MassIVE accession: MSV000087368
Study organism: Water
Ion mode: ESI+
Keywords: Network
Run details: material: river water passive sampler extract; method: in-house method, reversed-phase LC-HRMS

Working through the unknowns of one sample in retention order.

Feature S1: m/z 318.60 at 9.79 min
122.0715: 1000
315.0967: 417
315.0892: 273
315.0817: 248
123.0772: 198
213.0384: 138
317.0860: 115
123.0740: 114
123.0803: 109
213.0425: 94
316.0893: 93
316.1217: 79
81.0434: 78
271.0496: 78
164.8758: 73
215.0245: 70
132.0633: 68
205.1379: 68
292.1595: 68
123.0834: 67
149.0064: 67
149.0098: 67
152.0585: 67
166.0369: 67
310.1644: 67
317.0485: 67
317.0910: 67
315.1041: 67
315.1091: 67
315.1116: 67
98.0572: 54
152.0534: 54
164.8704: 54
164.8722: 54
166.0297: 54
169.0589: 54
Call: Formula: undetermined. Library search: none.

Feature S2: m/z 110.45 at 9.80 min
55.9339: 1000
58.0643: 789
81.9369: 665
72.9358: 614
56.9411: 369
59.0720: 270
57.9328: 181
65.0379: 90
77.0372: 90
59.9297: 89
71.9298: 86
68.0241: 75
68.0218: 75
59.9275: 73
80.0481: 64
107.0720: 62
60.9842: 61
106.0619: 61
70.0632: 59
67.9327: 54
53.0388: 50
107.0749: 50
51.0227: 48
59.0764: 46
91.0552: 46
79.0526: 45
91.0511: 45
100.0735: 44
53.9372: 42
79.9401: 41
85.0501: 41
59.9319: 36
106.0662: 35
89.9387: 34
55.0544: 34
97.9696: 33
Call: Formula: undetermined. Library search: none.

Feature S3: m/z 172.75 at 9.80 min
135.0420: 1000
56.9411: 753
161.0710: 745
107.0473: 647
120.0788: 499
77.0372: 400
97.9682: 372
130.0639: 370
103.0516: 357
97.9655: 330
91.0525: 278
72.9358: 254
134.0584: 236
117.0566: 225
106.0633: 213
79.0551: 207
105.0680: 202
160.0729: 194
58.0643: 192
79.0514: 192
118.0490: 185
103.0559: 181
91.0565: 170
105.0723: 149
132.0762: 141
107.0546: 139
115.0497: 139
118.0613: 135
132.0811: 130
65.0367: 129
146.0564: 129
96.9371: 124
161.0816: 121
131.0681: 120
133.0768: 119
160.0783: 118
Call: Formula: undetermined. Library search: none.

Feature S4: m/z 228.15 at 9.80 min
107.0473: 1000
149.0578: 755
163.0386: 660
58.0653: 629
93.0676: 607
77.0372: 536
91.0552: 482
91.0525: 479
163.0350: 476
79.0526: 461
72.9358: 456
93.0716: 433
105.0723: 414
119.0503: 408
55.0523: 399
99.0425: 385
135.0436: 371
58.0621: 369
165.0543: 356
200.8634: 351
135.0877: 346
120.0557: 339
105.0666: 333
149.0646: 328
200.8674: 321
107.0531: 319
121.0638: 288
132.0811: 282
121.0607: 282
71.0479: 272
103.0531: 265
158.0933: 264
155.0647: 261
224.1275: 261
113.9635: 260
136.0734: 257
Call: Fragments with one fitting formula: 132.0811 C9H10N+, 120.0557 C6H6N3+, 58.0653 C3H8N+. Formula: undetermined. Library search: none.

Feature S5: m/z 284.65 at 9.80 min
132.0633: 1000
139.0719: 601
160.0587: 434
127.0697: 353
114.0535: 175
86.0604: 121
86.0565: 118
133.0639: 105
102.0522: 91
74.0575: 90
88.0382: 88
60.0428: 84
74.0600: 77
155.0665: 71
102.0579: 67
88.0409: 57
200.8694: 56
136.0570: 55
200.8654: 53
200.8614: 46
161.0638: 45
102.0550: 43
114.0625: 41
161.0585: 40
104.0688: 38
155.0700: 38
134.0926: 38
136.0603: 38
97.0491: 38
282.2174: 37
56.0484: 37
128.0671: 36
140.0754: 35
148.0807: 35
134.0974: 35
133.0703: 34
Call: Fragments with one fitting formula: 74.0600 C3H8NO+. Formula: undetermined. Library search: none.

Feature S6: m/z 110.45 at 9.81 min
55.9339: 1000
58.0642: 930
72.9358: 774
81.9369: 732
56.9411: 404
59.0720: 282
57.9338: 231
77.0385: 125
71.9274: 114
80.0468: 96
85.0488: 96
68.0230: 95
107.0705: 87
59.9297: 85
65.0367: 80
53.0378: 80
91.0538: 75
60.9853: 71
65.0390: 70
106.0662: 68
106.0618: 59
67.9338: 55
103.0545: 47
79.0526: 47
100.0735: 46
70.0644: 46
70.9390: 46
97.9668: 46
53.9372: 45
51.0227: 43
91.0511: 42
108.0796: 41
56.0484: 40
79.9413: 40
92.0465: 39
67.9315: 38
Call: Formula: undetermined. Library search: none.

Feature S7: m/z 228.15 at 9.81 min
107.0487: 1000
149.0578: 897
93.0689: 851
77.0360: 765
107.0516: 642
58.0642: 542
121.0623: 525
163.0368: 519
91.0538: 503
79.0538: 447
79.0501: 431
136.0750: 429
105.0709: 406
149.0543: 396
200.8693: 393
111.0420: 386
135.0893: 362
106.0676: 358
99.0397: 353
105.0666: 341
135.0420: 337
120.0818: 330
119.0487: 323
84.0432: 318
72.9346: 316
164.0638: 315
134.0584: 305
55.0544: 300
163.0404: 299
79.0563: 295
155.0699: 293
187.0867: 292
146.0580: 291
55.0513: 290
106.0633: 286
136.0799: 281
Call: Fragments with one fitting formula: 79.0538 C6H7+, 55.0544 C4H7+. Formula: undetermined. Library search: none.

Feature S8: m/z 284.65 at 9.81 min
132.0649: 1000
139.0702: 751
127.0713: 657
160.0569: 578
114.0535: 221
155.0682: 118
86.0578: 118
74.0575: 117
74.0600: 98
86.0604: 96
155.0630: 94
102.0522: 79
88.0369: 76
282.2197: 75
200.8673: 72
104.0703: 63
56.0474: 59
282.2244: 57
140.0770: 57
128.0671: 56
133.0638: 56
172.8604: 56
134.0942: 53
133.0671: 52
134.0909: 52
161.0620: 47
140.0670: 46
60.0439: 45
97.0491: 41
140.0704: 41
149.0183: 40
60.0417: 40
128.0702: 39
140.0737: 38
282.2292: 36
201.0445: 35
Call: Fragments with one fitting formula: 74.0600 C3H8NO+. Formula: undetermined. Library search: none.

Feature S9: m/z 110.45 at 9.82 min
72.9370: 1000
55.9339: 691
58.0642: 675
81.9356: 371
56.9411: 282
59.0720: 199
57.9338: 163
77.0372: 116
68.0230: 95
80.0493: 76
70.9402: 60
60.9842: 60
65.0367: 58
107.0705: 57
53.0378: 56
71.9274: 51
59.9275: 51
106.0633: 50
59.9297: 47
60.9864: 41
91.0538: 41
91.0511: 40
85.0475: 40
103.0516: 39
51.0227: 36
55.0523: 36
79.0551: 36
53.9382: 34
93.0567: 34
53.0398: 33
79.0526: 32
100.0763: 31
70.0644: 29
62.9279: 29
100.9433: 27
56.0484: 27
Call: Formula: undetermined. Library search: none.

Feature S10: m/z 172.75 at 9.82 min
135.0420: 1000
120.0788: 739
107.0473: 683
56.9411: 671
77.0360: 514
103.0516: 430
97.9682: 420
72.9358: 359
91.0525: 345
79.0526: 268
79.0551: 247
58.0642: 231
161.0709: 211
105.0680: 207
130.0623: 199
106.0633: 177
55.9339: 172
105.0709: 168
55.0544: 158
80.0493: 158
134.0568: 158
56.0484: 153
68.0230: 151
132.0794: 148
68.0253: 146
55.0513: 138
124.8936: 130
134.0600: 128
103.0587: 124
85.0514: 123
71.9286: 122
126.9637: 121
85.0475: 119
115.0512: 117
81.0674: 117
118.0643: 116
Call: Formula: undetermined. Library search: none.

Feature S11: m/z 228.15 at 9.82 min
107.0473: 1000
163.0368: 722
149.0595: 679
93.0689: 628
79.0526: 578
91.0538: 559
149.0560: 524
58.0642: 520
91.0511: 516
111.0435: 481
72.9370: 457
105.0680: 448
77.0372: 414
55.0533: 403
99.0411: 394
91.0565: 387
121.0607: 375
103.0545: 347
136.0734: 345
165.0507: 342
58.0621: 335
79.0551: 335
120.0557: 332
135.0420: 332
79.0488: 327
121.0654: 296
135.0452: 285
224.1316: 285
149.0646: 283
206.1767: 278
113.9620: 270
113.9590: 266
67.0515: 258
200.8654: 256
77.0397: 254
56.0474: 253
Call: Fragments with one fitting formula: 120.0557 C6H6N3+, 103.0545 C8H7+. Formula: undetermined. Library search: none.

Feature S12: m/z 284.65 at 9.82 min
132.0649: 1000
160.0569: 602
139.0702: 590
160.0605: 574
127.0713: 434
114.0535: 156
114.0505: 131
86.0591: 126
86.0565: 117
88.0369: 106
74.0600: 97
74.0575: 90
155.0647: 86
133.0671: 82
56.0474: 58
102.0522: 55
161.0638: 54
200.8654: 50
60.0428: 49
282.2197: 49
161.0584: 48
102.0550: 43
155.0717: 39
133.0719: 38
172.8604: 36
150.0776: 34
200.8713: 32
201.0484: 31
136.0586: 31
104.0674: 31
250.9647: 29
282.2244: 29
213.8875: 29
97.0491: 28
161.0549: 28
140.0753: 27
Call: Fragments with one fitting formula: 74.0600 C3H8NO+. Formula: undetermined. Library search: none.

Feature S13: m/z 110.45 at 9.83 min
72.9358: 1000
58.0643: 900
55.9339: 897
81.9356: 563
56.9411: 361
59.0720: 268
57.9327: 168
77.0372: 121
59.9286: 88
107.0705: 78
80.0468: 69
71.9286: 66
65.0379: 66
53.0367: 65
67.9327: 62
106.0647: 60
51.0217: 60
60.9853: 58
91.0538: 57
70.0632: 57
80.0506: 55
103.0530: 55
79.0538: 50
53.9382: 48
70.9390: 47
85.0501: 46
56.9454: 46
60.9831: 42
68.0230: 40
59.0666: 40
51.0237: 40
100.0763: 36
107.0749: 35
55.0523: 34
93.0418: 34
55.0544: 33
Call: Formula: undetermined. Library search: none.

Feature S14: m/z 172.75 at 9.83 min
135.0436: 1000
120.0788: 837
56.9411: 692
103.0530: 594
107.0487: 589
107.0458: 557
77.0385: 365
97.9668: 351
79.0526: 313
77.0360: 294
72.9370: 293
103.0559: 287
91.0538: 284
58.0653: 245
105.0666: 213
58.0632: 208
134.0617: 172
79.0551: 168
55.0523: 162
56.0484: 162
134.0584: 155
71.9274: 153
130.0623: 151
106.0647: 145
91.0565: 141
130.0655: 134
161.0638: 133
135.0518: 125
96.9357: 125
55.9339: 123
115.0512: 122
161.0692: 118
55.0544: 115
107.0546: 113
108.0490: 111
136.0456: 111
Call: Formula: undetermined. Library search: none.

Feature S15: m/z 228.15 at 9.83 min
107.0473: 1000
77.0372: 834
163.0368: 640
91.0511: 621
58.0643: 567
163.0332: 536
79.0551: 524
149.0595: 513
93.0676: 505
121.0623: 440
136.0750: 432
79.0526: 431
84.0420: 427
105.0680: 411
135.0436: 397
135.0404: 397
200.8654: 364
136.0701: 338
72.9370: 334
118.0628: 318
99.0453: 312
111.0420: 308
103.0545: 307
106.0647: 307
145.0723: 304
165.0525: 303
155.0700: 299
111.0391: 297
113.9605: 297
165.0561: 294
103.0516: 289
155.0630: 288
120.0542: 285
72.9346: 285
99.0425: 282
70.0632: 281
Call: Fragments with one fitting formula: 106.0647 C7H8N+, 103.0545 C8H7+. Formula: undetermined. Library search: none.

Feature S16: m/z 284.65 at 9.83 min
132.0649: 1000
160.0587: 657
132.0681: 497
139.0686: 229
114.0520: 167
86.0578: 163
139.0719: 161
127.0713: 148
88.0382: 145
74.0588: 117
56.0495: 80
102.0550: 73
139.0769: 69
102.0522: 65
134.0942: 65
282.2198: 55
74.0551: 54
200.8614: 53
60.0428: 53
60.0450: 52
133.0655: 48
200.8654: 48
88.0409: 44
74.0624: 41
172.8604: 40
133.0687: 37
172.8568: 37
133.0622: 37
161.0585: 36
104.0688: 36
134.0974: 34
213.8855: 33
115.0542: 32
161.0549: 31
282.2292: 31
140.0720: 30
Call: Fragments with one fitting formula: 56.0495 C3H6N+. Formula: undetermined. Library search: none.
